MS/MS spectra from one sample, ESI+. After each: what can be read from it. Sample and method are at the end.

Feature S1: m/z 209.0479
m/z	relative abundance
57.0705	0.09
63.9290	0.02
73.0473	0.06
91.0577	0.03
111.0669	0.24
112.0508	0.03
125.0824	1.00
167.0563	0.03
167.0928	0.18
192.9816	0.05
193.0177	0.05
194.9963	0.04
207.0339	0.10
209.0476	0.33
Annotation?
Low-mass fragments fit 111.0669 C4H7N4+, 57.0705 C4H9+. tR 15.0 min.

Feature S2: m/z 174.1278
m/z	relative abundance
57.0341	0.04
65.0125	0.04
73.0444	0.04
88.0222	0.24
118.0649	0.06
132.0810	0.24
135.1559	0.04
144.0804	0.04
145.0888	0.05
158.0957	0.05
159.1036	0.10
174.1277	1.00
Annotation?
The ion is C12H16N+. A better scan would help confirm this. tR 15.3 min.

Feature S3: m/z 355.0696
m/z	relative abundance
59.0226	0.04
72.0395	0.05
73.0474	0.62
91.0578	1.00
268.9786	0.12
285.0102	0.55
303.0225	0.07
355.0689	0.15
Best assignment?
Likely siloxane background ion. (p = 0.95). tR 15.9 min.

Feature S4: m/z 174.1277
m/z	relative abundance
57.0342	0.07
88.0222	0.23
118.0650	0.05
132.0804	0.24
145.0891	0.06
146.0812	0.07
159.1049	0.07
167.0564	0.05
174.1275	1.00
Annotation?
[M+H]+ of C12H15N; best candidate, uncertain: 2,2,4-Trimethyl-1,2-dihydroquinoline, CC1=CC(C)(C)Nc2ccccc21. tR 15.7 min.

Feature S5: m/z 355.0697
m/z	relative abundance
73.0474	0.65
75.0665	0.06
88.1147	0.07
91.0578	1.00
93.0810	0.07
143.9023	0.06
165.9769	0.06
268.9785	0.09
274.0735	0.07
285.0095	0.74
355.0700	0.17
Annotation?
Likely siloxane background ion. (p = 0.95). tR 15.3 min.

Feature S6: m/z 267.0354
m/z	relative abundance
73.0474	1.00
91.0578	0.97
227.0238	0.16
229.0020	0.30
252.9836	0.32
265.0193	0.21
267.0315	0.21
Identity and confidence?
Reads as iron adduct ion (FeC8H19O4S+). A better scan would help confirm this. (p = 0.83). tR 15.7 min.

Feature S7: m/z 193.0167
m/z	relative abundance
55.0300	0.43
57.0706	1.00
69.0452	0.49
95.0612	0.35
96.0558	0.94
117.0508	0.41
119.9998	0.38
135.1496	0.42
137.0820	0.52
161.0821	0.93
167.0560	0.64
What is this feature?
Reads as magnesium adduct ion (MgC8H9O2S+). A better scan would help confirm this. (p = 0.92). tR 15.9 min.

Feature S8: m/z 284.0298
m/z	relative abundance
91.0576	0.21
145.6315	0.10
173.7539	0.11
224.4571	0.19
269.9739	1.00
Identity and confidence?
Likely inorganic or metal-containing ion. A better scan would help confirm this. (p = 0.78). tR 15.0 min.

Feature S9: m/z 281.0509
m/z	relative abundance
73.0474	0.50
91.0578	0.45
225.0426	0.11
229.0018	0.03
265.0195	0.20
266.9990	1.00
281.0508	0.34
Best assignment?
Likely siloxane background ion. (p = 0.95). tR 15.0 min.

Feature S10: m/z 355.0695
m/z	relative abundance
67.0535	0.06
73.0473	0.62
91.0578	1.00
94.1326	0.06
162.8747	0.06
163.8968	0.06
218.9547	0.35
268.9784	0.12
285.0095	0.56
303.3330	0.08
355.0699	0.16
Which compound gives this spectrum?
Likely siloxane background ion. (p = 0.95). tR 14.9 min.

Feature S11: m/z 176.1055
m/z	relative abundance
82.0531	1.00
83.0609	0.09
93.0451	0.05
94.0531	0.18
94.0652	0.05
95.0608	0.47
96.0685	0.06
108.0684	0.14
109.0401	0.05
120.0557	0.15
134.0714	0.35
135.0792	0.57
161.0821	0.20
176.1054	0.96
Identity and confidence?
Low-mass fragments fit 134.0714 C7H8N3+, 120.0557 C6H6N3+, 94.0652 C6H8N+. tR 14.8 min.

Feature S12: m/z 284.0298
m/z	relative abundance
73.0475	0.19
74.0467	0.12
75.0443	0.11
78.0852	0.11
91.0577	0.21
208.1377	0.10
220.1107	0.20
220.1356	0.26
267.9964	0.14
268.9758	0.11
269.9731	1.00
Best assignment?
Likely inorganic or metal-containing ion. A better scan would help confirm this. (p = 0.78). tR 15.7 min.

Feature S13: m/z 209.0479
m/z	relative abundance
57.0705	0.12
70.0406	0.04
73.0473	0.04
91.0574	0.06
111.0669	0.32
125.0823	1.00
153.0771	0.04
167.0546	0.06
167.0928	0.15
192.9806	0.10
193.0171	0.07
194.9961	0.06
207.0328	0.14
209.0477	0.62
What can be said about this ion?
Low-mass fragments fit 111.0669 C4H7N4+, 57.0705 C4H9+. tR 16.0 min.

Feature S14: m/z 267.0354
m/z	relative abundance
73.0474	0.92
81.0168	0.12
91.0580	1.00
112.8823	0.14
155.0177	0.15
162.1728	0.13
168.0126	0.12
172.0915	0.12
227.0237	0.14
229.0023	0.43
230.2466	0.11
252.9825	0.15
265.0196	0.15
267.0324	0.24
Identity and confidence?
Reads as iron adduct ion (FeC8H19O4S+). A better scan would help confirm this. (p = 0.83). tR 15.3 min.

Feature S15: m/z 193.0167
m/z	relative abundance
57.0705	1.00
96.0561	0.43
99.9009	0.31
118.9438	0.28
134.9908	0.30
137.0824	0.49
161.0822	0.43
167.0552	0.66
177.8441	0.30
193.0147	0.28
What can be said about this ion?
Likely siloxane background ion. A better scan would help confirm this. (p = 0.93). tR 15.4 min.

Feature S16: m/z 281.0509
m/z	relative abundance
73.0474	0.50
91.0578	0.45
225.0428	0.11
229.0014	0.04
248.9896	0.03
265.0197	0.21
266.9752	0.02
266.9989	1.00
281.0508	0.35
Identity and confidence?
Likely siloxane background ion. (p = 0.95). tR 15.9 min.

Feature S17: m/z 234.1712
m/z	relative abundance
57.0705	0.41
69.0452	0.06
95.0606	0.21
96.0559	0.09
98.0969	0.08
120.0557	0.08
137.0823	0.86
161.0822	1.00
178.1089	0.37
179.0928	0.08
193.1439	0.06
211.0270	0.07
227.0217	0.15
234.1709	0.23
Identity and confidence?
Ion C12H20N5+, likely [M+H]+ of C12H19N5; structure open. (p = 0.75). tR 14.8 min.
Annotated peaks: m/z 234.1709 precursor; m/z 178.1089 C8H12N5+ loss of C4H8; m/z 161.0822 C8H9N4+ loss of C4H11N; m/z 137.0823 C6H9N4+ loss of C6H11N; m/z 120.0557 C6H6N3+ loss of C6H14N2; m/z 98.0969 C6H12N+ loss of C6H8N4; m/z 96.0559 C4H6N3+ loss of C8H14N2; m/z 95.0606 C5H7N2+ loss of C7H13N3; m/z 69.0452 C3H5N2+ loss of C9H15N3; m/z 57.0705 C4H9+ loss of C8H11N5

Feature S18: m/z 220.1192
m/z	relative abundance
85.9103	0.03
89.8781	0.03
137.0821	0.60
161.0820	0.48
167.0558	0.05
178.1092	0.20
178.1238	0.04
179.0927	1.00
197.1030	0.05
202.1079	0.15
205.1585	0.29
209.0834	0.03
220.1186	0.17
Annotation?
Best ion formula, uncertain: C10H14N5O+. (p = 0.64). tR 14.8 min.
Annotated peaks: m/z 220.1186 precursor; m/z 179.0927 C8H11N4O+ loss of C2H3N; m/z 178.1092 C8H12N5+ loss of C2H2O; m/z 161.0820 C8H9N4+ loss of C2H5NO; m/z 137.0821 C6H9N4+ loss of C4H5NO

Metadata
Source given for the study: environmental samples
Instrument: Q Exactive
Study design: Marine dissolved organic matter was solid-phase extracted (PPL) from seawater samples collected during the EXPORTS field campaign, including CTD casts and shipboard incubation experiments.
Method: LC-MS/MS positive mode, Q Exactive
Setting: CTD cast seawater
Material: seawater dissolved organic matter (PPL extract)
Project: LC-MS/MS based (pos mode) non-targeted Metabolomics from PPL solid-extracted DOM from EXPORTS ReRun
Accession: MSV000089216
